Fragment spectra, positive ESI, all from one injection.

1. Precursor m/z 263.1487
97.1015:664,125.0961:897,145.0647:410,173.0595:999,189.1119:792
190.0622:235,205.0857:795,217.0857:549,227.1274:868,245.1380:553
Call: Ion formula C12H23O6+; adduct and structure open. Retention time: 2.7 min.
Fragment ions: 245.1380: C12H21O5+ (loss of H2O); 227.1274: C12H19O4+ (loss of 2 H2O); 189.1119: C9H17O4+ (loss of C3H6O2); 145.0647: C10H9O+; 125.0961: C8H13O+; 97.1015: C7H13+

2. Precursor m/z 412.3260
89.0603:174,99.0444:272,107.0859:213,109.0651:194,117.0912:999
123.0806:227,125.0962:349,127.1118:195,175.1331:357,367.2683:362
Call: Ion formula probably C20H46NO7+. Retention time: 3.2 min.
Fragment ions: 367.2683: C18H39O7+ (loss of C2H7N); 175.1331: C9H19O3+; 127.1118: C8H15O+; 125.0962: C8H13O+; 123.0806: C8H11O+; 117.0912: C6H13O2+; 109.0651: C7H9O+; 107.0859: C8H11+; 99.0444: C5H7O2+; 89.0603: C4H9O2+
Ranked candidates for C20H42O7 [M+NH4]+: CCOCC(C)OCC(C)OCC(C)OCC(C)OCC(C)OCC(C)O 0.21; CCOC(C)COC(C)COC(C)COC(C)COC(C)COC(C)CO 0.09; something else 0.70

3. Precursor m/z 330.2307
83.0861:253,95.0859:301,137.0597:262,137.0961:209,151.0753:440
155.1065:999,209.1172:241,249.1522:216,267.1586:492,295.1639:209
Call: Low-mass fragments fit 95.0859 C7H11+, 83.0861 C6H11+. Retention time: 2.8 min.

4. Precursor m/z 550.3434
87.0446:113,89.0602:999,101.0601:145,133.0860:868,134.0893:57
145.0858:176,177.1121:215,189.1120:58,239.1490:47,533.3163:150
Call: [M+NH4]+ of C23H48O13; a weak lead is OCCOCCOCCOCC(COCCOCCO)(COCCOCCO)COCCOCCO or something close to it. Retention time: 2.2 min.
Fragment ions: 533.3163: C23H49O13+ (loss of NH3); 239.1490: C10H23O6+; 189.1120: C9H17O4+; 177.1121: C8H17O4+; 145.0858: C7H13O3+; 101.0601: C5H9O2+; 89.0602: C4H9O2+; 87.0446: C4H7O2+

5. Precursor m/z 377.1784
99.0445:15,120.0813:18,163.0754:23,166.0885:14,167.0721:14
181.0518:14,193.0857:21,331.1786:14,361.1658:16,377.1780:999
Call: Low-mass fragments fit 120.0813 C8H10N+, 99.0445 C5H7O2+. Retention time: 2.2 min.

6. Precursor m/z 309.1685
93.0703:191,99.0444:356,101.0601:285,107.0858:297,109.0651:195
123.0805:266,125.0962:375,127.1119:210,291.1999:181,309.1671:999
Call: Low-mass fragments fit 109.0651 C7H9O+, 107.0858 C8H11+, 101.0601 C5H9O2+, 99.0444 C5H7O2+, 93.0703 C7H9+. Formula candidates: C17H25O5+, score 0.44. Retention time: 3.2 min.

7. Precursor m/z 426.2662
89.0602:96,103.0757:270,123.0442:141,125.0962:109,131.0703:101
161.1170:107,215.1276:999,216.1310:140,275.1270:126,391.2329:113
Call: Low-mass fragments fit 123.0442 C7H7O2+, 103.0757 C5H11O2+, 89.0602 C4H9O2+. Retention time: 3.3 min.

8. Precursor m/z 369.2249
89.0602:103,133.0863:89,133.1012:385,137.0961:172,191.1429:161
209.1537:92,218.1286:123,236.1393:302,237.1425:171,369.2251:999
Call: Ion formula probably C18H34NaO6+. May be an in-source fragment. Retention time: 2.5 min.
Fragment ions: 369.2251: C18H34NaO6+ precursor; 209.1537: C13H21O2+; 191.1429: C13H19O+; 137.0961: C9H13O+; 89.0602: C4H9O2+

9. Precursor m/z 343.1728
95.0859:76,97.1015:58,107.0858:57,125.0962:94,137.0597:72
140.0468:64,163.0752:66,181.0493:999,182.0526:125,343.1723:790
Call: Low-mass fragments fit 107.0858 C8H11+, 97.1015 C7H13+, 95.0859 C7H11+. Formula candidates: C15H28NaO7+, score 0.21. Retention time: 3.1 min.

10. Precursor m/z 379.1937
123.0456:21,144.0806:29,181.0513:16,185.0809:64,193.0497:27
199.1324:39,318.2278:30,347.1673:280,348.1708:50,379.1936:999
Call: Ion C15H32NaO9+, likely [M+Na]+ of C15H32O9; structure open. This ion alone may not settle the call. Retention time: 1.8 min.
Fragment ions: 379.1936: C15H32NaO9+ precursor; 347.1673: C14H28NaO8+ (loss of CH4O); 199.1324: C11H19O3+; 185.0809: C9H13O4+

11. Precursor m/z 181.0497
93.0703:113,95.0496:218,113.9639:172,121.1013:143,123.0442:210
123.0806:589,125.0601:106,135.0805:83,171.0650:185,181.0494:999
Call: Ion formula C9H9O4+; adduct and structure open. Retention time: 3.2 min.

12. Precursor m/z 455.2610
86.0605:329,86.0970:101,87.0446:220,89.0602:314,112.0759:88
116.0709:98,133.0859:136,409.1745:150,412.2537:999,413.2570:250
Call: Low-mass fragments fit 116.0709 C5H10NO2+, 112.0759 C6H10NO+, 89.0602 C4H9O2+, 87.0446 C4H7O2+, 86.0970 C5H12N+, 86.0605 C4H8NO+. Retention time: 2.0 min.

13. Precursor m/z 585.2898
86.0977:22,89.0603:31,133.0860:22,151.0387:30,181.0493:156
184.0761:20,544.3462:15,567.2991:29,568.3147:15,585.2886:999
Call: Low-mass fragments fit 89.0603 C4H9O2+. Retention time: 2.4 min.

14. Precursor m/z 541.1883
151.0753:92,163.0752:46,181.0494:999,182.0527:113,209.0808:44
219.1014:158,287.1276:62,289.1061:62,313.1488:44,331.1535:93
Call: Formula candidates: C20H33N2O15+, score 0.35. Retention time: 2.5 min.

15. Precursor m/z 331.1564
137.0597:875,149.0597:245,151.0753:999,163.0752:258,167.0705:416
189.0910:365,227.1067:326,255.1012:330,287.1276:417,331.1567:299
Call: No annotation. Retention time: 3.1 min.

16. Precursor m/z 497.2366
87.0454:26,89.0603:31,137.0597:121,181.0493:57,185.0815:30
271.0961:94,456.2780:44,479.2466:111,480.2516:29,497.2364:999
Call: Low-mass fragments fit 89.0603 C4H9O2+. Retention time: 2.2 min.

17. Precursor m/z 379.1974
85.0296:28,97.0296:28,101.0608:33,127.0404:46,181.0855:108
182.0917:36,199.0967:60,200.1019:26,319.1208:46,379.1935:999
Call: No annotation. Retention time: 1.4 min.

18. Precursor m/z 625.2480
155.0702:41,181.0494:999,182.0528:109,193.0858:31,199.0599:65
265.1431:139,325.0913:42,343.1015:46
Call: [M+H]+ of C30H40O14; a weak lead is COc1cc(C(=O)OCC2OC(OC3CC4(C)COC(C)(C3)C4(O)C=CC(C)=CC(=O)O)C(O)C(O)C2O)cc(OC)c1O or something close to it. Likely class: Tannins. Retention time: 3.0 min.
Fragment ions: 343.1015: C15H19O9+; 325.0913: C15H17O8+; 265.1431: C15H21O4+; 199.0599: C9H11O5+; 181.0494: C9H9O4+; 155.0702: C8H11O3+
Ranked candidates for C30H40O14 [M+H]+: COc1cc(C(=O)OCC2OC(OC3CC4(C)COC(C)(C3)C4(O)C=CC(C)=CC(=O)O)C(O)C(O)C2O)cc(OC)c1O 0.64; something else 0.36

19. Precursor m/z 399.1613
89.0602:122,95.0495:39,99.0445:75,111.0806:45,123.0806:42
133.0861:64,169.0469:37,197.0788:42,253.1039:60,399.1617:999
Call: Ion C17H28NaO9+, likely [M+Na]+ of C17H28O9; structure open. This ion alone may not settle the call. Retention time: 3.1 min.
Fragment ions: 399.1617: C17H28NaO9+ precursor; 253.1039: C11H18NaO5+; 197.0788: C8H14NaO4+; 169.0469: C6H10NaO4+; 123.0806: C8H11O+; 111.0806: C7H11O+; 99.0445: C5H7O2+; 95.0495: C6H7O+; 89.0602: C4H9O2+

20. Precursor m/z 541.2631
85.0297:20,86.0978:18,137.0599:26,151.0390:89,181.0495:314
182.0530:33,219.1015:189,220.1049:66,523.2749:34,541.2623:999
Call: Ion formula probably C27H41O11+. This spectrum alone may not be enough to confirm it. Retention time: 2.4 min.
Fragment ions: 541.2623: C27H41O11+ precursor; 219.1015: C13H15O3+; 181.0495: C9H9O4+; 151.0390: C8H7O3+; 137.0599: C8H9O2+

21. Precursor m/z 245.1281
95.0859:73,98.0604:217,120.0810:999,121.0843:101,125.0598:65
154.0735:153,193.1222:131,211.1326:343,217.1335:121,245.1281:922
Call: [M+H]+ of C14H16N2O2; a weak lead is cyclo(L-Phe-D-Pro), O=C1NC(Cc2ccccc2)C(=O)N2CCCC12 or something close to it. Likely class: Carboxylic acids and derivatives. Retention time: 2.5 min.
Fragment ions: 245.1281: C14H17N2O2+ precursor; 217.1335: C13H17N2O+ (loss of CO); 154.0735: C7H10N2O2+•; 125.0598: C7H9O2+; 120.0810: C8H10N+; 98.0604: C5H8NO+; 95.0859: C7H11+
Ranked candidates for C14H16N2O2 [M+H]+: cyclo(L-Phe-D-Pro), O=C1NC(Cc2ccccc2)C(=O)N2CCCC12 0.63; something else 0.37

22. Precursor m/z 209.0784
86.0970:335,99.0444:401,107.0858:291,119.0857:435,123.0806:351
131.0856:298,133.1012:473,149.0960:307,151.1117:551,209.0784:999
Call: Low-mass fragments fit 107.0858 C8H11+, 99.0444 C5H7O2+. Retention time: 2.1 min.

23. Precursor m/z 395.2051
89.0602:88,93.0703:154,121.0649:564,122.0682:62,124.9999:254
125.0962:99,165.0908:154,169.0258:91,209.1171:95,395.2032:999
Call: Low-mass fragments fit 121.0649 C8H9O+, 93.0703 C7H9+, 89.0602 C4H9O2+. Retention time: 2.8 min.

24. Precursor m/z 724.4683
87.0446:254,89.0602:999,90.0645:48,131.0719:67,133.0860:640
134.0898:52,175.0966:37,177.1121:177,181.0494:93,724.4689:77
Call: Ion formula probably C32H70NO16+. Retention time: 2.7 min.
Fragment ions: 724.4689: C32H70NO16+ precursor; 181.0494: C9H9O4+; 177.1121: C8H17O4+; 89.0602: C4H9O2+; 87.0446: C4H7O2+
Ranked candidates for C32H66O16 [M+NH4]+: OCCOCCOCCOCCOCCOCCOCCOCCCCOCCOCCOCCOCCOCCOCCOCCO (in silico) 0.11; CCOCCOCCOCCOCCOCCOCCOCCOCCOCCOCCOCCOCCOCCOCCOCCO 0.04; something else 0.85

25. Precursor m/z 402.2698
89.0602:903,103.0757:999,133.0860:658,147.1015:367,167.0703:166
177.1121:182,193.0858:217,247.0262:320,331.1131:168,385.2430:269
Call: Likely COCCOCCOCCOCCOCCOCCOCCOCCO (C17H36O9, [M+NH4]+). Likely class: Organooxygen compounds. Retention time: 2.3 min.
Fragment ions: 385.2430: C17H37O9+ (loss of NH3); 193.0858: C11H13O3+; 177.1121: C8H17O4+; 167.0703: C9H11O3+; 147.1015: C7H15O3+; 103.0757: C5H11O2+; 89.0602: C4H9O2+
Ranked candidates for C17H36O9 [M+NH4]+: COCCOCCOCCOCCOCCOCCOCCOCCO 0.72; something else 0.28

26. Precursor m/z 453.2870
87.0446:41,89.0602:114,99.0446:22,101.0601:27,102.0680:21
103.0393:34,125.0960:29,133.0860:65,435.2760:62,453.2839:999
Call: Neutral losses: H2O to 435.2760. Low-mass fragments fit 103.0393 C4H7O3+, 101.0601 C5H9O2+, 99.0446 C5H7O2+, 89.0602 C4H9O2+, 87.0446 C4H7O2+. Retention time: 3.2 min.

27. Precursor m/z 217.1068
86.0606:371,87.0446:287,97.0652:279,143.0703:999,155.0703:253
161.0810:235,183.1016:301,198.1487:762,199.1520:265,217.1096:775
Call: Low-mass fragments fit 97.0652 C6H9O+, 87.0446 C4H7O2+, 86.0606 C4H8NO+. Retention time: 1.8 min.

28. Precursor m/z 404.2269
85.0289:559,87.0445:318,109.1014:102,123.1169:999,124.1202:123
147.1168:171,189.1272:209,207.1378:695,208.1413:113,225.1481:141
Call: [M+NH4]+ of C19H30O8; a weak lead is CC(=O)C=C(O)C1=C(C)CC(OC2OC(CO)C(O)C(O)C2O)CC1(C)C or something close to it. Likely class: Prenol lipids. Retention time: 1.9 min.
Fragment ions: 225.1481: C13H21O3+; 207.1378: C13H19O2+; 189.1272: C13H17O+; 147.1168: C11H15+; 123.1169: C9H15+; 109.1014: C8H13+; 87.0445: C4H7O2+; 85.0289: C4H5O2+
Ranked candidates for C19H30O8 [M+NH4]+: CC(=O)C=C(O)C1=C(C)CC(OC2OC(CO)C(O)C(O)C2O)CC1(C)C 0.30; CC(=O)C=CC12OC1(C)CC(OC1OC(CO)C(O)C(O)C1O)CC2(C)C 0.05; Citroside A, CC(=O)C=C=C1C(C)(C)CC(O)CC1(C)OC1OC(CO)C(O)C(O)C1O 0.04; something else 0.61

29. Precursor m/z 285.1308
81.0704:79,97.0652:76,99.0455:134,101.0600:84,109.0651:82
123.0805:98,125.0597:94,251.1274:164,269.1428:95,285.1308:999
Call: Ion formula C12H22NaO6+; adduct and structure open. This ion alone may not settle the call. Retention time: 2.6 min.
Fragment ions: 285.1308: C12H22NaO6+ precursor; 125.0597: C7H9O2+; 123.0805: C8H11O+; 109.0651: C7H9O+; 101.0600: C5H9O2+; 97.0652: C6H9O+; 81.0704: C6H9+

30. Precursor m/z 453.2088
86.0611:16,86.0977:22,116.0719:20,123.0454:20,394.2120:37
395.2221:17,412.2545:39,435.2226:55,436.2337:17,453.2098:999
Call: No annotation. Retention time: 2.2 min.

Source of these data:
Source given for the study: environmental samples
Acquired on: Q-Exactive
Preparation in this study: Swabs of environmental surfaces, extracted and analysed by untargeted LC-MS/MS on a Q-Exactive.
Material: environmental swab
Setting: human habitat
Dataset: MS Human Habitat Group 2
